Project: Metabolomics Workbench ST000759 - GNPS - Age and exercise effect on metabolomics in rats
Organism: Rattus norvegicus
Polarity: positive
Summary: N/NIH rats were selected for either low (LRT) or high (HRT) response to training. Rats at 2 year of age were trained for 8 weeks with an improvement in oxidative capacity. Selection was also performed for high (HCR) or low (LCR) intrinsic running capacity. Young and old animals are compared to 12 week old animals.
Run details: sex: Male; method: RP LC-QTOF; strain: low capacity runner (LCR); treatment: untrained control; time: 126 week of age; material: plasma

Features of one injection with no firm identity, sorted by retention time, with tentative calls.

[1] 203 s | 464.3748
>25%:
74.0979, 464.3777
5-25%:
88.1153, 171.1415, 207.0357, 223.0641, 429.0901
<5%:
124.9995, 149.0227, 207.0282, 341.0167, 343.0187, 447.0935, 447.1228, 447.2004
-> Reads as siloxane background ion. A better scan would help confirm this.

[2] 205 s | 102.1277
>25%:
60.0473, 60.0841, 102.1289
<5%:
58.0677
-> Best ion formula, uncertain: C6H16N+.

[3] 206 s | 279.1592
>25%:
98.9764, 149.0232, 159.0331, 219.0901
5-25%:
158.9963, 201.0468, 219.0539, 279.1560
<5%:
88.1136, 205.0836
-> Best ion formula, uncertain: C16H23O4+. Possibly formed in the source. Much of the strong signal is not assigned to this ion.

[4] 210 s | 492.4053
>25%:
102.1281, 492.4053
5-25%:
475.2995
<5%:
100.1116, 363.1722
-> Formula candidates: C30H54NO4+ (score 0.57, explains 51%). If right, neutral C30H53NO4, [M+H]+. Low-mass fragments fit 102.1281 C6H16N+.

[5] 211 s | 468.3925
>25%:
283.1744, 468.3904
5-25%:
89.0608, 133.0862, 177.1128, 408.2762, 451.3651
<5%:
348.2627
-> Tentatively Hexaethylene glycol monododecyl ether, CCCCCCCCCCCCOCCOCCOCCOCCOCCOCCO or a related isomer (C24H50O7, [M+NH4]+). Class: Organooxygen compounds.
Ranked candidates for C24H50O7 [M+NH4]+: Hexaethylene glycol monododecyl ether, CCCCCCCCCCCCOCCOCCOCCOCCOCCOCCO: 27% | CCCCCCCCCCC(C)OCCOCCOCCOCCOCCOCCO (in silico): 4% | CCCCCCCC(CCCC)OCCOCCOCCOCCOCCOCCO: 3% | not listed: 66%
Peaks: 468.3904 = precursor | 451.3651 = C24H51O7+ (loss of NH3) | 283.1744 = C12H27O7+

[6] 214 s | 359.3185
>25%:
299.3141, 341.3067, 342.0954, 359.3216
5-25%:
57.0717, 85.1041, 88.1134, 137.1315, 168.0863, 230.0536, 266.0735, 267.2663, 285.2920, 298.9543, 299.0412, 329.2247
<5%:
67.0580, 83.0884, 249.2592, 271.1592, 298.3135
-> The ion is C21H43O4+. A better scan would help confirm this.

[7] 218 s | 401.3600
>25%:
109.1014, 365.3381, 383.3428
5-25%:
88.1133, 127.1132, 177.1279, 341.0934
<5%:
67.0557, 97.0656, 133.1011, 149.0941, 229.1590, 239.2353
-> Losses from the precursor: 2 H2O to 365.3381. Low-mass fragments fit 127.1132 C8H15O+, 109.1014 C8H13+, 88.1133 C5H14N+.

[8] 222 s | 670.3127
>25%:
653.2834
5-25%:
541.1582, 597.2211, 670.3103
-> Formula candidates: C38H44N3O8+ (score 0.17, explains 93%); C32H48NO14+ (score 0.11, explains 93%). Losses from the precursor: NH3 to 653.2834.

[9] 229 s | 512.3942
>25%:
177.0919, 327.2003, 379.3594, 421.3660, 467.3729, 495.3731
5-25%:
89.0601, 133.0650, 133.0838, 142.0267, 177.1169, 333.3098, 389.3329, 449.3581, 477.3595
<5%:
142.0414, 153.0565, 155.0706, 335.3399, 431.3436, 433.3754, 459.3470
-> The ion is C29H54NO6+. A better scan would help confirm this.

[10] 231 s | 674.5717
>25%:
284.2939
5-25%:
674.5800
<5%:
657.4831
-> Formula candidates: C42H76NO5+ (score 0.32, explains 57%).

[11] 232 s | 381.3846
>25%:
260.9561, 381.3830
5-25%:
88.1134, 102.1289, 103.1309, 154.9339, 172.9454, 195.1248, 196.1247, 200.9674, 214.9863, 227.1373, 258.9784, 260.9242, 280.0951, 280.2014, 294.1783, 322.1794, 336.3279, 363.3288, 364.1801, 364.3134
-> Losses from the precursor: C2H7N to 336.3279. Low-mass fragments fit 102.1289 C6H16N+, 88.1134 C5H14N+.

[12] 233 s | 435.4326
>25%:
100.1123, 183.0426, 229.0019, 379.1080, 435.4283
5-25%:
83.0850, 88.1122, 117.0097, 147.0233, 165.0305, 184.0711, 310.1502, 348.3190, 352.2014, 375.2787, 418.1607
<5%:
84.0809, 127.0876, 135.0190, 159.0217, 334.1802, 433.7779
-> Best ion formula, uncertain: C28H55N2O+. A better scan would help confirm this.

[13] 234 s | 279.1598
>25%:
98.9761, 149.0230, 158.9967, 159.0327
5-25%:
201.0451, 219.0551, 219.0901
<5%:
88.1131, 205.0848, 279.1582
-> Likely calcium adduct ion: CaC10H27N2O4+.

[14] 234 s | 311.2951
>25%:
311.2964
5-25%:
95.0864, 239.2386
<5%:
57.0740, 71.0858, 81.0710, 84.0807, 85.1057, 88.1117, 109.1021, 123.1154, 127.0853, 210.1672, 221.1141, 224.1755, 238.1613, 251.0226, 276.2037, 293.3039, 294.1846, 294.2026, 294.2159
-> Low-mass fragments fit 109.1021 C8H13+, 95.0864 C7H11+, 88.1117 C5H14N+, 84.0807 C5H10N+, 81.0710 C6H9+, 71.0858 C5H11+.

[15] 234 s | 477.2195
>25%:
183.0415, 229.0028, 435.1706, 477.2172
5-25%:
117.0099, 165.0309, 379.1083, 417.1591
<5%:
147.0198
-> Best ion formula, uncertain: C22H39O7P2+. Class: Benzene and substituted derivatives.
Peaks: 477.2172 = precursor | 435.1706 = C19H33O7P2+ (loss of C3H6) | 417.1591 = C19H31O6P2+ (loss of C3H8O) | 379.1083 = C15H25O7P2+ (loss of C7H14) | 229.0028 = C5H11O6P2+ | 165.0309 = C5H10O4P+
